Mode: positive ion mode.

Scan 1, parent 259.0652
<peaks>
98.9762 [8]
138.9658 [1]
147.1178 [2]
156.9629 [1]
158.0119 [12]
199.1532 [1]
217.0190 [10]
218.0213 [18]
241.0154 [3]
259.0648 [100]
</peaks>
Likely iron adduct ion: FeC13H17NO+. Estimated probability 0.67. Eluted at 666 s.

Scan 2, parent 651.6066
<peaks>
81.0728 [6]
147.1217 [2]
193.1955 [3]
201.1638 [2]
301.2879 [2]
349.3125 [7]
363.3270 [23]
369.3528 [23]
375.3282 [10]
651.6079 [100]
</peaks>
A weak lead: CE 18:1, C45H78O2, [M+H]+. This scan alone may not settle the call. Estimated probability 0.64. Eluted at 657 s.
Fragment ions: 193.1955 = C14H25+; 201.1638 = C15H21+; 301.2879 = C22H37+; 363.3270 = C24H43O2+; 369.3528 = C27H45+; 651.6079 = C45H79O2+ (precursor)

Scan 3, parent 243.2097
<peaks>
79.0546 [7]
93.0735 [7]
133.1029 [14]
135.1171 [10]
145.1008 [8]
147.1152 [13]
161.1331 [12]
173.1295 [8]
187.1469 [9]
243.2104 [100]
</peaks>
Best ion formula, uncertain: C18H27+. This scan alone may not settle the call. Eluted at 643 s.

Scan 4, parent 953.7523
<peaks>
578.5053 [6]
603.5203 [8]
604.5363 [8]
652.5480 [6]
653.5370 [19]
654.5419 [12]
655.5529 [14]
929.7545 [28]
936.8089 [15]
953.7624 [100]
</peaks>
Best ion formula, uncertain: C61H102NaO6+. This scan alone may not settle the call. Eluted at 623 s.

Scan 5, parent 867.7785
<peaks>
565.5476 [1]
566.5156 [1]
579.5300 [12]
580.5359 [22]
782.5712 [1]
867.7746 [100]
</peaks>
Best ion formula, uncertain: C55H104NaO5+. This ion alone may not settle the call. Eluted at 660 s.

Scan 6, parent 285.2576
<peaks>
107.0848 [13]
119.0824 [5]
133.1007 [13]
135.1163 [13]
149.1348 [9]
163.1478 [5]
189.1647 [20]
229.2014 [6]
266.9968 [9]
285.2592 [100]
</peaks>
Best ion formula, uncertain: C21H33+. Estimated probability 0.76. Eluted at 657 s.
Fragment ions: 107.0848 = C8H11+; 133.1007 = C10H13+; 135.1163 = C10H15+; 163.1478 = C12H19+; 189.1647 = C14H21+ (C7H12 lost); 285.2592 = C21H33+ (precursor)

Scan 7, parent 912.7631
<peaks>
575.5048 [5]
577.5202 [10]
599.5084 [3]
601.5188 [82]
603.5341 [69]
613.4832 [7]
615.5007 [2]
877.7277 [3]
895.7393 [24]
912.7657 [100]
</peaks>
Best ion formula, uncertain: C57H102NO7+. Eluted at 590 s.
Fragment ions: 575.5048 = C37H67O4+; 577.5202 = C37H69O4+; 601.5188 = C39H69O4+; 603.5341 = C39H71O4+; 613.4832 = C39H65O5+; 895.7393 = C57H99O7+ (NH3 lost); 912.7657 = C57H102NO7+ (precursor)

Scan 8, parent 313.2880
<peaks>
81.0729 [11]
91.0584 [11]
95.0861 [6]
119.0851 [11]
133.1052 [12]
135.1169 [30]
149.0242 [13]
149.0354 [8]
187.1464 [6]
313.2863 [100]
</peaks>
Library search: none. No formula scored well. By mass alone: 135.1169 C10H15+, 119.0851 C9H11+, 95.0861 C7H11+. Eluted at 641 s.

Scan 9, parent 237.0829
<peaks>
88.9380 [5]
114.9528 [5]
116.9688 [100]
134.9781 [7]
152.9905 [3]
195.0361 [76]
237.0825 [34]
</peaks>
Likely calcium adduct ion: CaC8H21O3S+. Estimated probability 0.93. Eluted at 676 s.

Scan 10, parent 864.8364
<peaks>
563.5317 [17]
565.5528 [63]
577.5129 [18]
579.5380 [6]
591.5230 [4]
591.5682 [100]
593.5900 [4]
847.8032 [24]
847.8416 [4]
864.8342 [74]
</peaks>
Composition C55H110NO5+; not identified further. This scan alone may not settle the call. Eluted at 671 s.

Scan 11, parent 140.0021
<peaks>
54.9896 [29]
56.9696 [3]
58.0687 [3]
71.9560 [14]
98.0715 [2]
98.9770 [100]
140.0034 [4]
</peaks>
Reads as inorganic or metal-containing ion. Estimated probability 0.80. Eluted at 785 s.

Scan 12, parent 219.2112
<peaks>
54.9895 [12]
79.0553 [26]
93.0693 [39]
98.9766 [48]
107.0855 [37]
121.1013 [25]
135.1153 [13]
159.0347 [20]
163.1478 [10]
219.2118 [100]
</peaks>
Best ion formula, uncertain: C16H27+. Estimated probability 0.71. Eluted at 656 s.
Fragment ions: 79.0553 = C6H7+; 93.0693 = C7H9+; 107.0855 = C8H11+; 121.1013 = C9H13+ (C7H14 lost); 163.1478 = C12H19+ (C4H8 lost); 219.2118 = C16H27+ (precursor)

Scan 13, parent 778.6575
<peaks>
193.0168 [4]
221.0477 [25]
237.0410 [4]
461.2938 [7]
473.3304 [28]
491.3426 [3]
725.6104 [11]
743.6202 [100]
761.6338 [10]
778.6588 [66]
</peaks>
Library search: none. No formula scored well. Losses from the precursor: NH3 to 761.6338, H2O + NH3 to 743.6202. Eluted at 752 s.

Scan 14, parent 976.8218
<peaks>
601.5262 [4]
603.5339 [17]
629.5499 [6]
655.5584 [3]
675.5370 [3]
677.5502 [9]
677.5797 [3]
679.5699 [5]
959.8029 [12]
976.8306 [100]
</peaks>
Composition C63H108NO6+; not identified further. The selected precursor is its M+2 isotope peak. Estimated probability 0.94. Eluted at 627 s.

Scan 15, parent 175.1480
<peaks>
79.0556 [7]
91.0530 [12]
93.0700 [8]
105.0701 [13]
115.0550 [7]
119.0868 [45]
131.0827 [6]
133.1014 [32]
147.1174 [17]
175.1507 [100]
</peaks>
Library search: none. No formula scored well. Losses from the precursor: C2H4 to 147.1174, C3H6 to 133.1014, C4H8 to 119.0868. By mass alone: 147.1174 C11H15+, 133.1014 C10H13+, 105.0701 C8H9+, 93.0700 C7H9+. Eluted at 656 s.

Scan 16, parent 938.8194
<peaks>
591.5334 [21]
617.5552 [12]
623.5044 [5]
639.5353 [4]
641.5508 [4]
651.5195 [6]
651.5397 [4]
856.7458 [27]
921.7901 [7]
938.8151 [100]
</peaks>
Composition C60H108NO6+; not identified further. Estimated probability 0.99. Eluted at 633 s.
Fragment ions: 591.5334 = C38H71O4+; 617.5552 = C43H71NO+•; 623.5044 = C41H67O4+; 639.5353 = C42H71O4+; 641.5508 = C42H73O4+; 921.7901 = C60H105O6+ (NH3 lost); 938.8151 = C60H108NO6+ (precursor)

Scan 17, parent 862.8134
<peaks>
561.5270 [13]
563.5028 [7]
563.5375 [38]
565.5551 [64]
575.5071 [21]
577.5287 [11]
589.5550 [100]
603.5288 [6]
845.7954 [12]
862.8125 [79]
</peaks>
Best ion formula, uncertain: C55H106NO5+. The selected precursor is its M+2 isotope peak. Estimated probability 0.55. Eluted at 660 s.

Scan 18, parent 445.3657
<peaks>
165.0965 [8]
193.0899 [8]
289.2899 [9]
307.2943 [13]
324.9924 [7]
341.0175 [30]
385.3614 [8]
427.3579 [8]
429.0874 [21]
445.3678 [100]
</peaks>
Reads as siloxane background ion. Estimated probability 0.95. Eluted at 608 s.

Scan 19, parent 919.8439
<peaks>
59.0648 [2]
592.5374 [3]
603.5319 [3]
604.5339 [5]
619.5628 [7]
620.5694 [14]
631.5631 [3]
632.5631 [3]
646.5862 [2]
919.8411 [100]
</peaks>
Best ion formula, uncertain: C57H111N2O6+. This ion alone may not settle the call. Eluted at 650 s.

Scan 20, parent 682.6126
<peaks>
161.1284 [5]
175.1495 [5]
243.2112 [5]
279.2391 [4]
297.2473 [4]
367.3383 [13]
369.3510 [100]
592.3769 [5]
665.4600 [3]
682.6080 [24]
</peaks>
Lipid CE 18:2;O (C45H76O3, [M+NH4]+); chains and positions are not fixed. This scan alone may not settle the call. Estimated probability 0.92. Eluted at 588 s.
Fragment ions: 243.2112 = C18H27+; 369.3510 = C27H45+; 682.6080 = C45H80NO3+ (precursor)

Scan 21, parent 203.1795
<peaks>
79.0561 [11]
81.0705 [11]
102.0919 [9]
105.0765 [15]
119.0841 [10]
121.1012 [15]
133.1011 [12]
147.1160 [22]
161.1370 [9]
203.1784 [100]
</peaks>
Composition C15H23+; not identified further. This scan alone may not settle the call. Eluted at 656 s.

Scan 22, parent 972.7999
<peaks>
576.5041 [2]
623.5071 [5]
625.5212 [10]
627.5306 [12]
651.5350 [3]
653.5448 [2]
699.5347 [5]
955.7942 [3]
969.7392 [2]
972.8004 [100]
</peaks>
Composition C63H106NO6+; not identified further. Eluted at 613 s.

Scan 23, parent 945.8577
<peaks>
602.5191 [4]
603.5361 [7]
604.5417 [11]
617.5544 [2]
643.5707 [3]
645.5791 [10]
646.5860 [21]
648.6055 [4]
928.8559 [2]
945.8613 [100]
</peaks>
Best ion formula, uncertain: C59H113N2O6+. This ion alone may not settle the call. Estimated probability 0.87. Eluted at 653 s.
Fragment ions: 603.5361 = C39H71O4+; 645.5791 = C37H77N2O6+; 928.8559 = C59H112N2O5+•; 945.8613 = C59H113N2O6+ (precursor)

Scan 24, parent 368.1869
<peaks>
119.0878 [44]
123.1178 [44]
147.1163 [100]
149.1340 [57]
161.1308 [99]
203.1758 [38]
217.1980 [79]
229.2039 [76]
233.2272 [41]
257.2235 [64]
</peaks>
Best ion formula, uncertain: C22H26NO4+. This scan alone may not settle the call. Some main peaks are unassigned, so the spectrum may be mixed. Eluted at 638 s.

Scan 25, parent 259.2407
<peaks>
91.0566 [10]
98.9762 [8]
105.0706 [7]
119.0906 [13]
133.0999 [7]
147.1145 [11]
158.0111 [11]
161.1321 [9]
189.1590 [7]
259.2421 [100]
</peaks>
Best ion formula, uncertain: C19H31+. This scan alone may not settle the call. Eluted at 656 s.

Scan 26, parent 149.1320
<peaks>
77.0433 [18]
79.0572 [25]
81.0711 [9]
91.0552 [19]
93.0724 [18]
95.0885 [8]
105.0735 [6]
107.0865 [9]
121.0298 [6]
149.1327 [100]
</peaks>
Composition C11H17+; not identified further. Eluted at 641 s.

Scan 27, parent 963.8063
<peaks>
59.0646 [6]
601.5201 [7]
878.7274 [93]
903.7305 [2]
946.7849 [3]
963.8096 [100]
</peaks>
Best ion formula, uncertain: C61H107N2O6+. This ion alone may not settle the call. Eluted at 610 s.

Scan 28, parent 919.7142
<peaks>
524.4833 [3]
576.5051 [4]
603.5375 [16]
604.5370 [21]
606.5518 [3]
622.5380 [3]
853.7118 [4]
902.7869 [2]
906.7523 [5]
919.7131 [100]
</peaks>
Best ion formula, uncertain: C57H100KO6+. Eluted at 619 s.
Fragment ions: 576.5051 = C39H69K+•; 603.5375 = C39H71O4+; 604.5370 = C41H73K+•; 606.5518 = C41H75K+•; 919.7131 = C57H100KO6+ (precursor)

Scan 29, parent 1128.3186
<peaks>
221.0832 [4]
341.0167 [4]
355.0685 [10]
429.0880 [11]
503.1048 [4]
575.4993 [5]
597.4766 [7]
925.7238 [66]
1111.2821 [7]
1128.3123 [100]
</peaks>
Reads as siloxane background ion. Estimated probability 0.95. Eluted at 605 s.

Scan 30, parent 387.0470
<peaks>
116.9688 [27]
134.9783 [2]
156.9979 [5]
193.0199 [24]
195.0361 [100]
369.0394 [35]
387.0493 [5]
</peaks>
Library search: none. No formula scored well. Eluted at 783 s.

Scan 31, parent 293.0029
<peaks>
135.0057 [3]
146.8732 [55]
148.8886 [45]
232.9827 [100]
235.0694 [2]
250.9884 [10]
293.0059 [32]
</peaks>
Reads as inorganic or metal-containing ion. Estimated probability 0.80. Eluted at 770 s.

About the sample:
Species: Homo sapiens
Material: plasma
Method: QTOF positive mode
Dataset: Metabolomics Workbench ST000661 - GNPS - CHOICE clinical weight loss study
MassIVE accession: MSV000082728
